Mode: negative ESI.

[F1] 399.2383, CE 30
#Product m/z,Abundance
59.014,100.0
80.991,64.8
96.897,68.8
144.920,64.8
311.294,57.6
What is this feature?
Ion formula probably C21H35O7-. Much of the strong signal is not assigned to this ion. The spectrum may be mixed. Elutes at 6.5 min.

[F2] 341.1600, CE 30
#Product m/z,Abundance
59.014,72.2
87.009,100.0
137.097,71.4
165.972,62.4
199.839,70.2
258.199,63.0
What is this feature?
Composition C17H25O7-; not identified further. This scan alone may not settle the call. Confidence 0.92. The spectrum may be mixed. Elutes at 6.5 min.
Assigned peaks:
137.097 = C9H13O-
87.009 = C3H3O3-
59.014 = C2H3O2-

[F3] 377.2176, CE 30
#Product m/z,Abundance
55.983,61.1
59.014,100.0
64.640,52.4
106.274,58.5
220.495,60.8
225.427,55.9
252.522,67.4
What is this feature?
Composition C18H33O8-; not identified further. This scan alone may not settle the call. Much of the strong signal is not assigned to this ion. The spectrum may be mixed. Elutes at 6.5 min.

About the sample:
Source: Caenorhabditis elegans
MS platform: Thermo Orbitrap ID-X Tribrid
Study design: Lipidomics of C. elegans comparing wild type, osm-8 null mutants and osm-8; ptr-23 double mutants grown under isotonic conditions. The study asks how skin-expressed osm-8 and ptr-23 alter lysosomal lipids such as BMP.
Sample: material: whole worms (day 1 adults); method: negative mode lipidomics, C18; time: day 1 adult; medium: NGM plates with OP50, 51 mM NaCl; genotype: osm-8(dr170) mutant
Dataset: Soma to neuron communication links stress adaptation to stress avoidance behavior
